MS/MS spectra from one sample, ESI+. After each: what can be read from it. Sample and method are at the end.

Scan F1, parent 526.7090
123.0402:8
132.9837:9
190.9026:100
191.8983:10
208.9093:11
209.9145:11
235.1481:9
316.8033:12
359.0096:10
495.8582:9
Reads as inorganic or metal-containing ion. (p = 0.65). RT = 9.1 min

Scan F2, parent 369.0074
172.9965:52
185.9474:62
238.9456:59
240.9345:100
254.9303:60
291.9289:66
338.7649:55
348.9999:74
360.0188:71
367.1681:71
Reads as inorganic or metal-containing ion. (p = 0.65). RT = 4.6 min

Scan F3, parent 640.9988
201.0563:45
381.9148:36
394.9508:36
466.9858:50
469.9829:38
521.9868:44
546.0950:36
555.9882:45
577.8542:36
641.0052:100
Reads as inorganic or metal-containing ion. (p = 0.65). RT = 5.7 min

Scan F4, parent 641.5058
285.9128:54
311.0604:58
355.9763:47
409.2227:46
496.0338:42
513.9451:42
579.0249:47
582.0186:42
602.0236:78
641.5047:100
Reads as inorganic or metal-containing ion. (p = 0.65). RT = 4.1 min

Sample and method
Sample metadata: blank injection
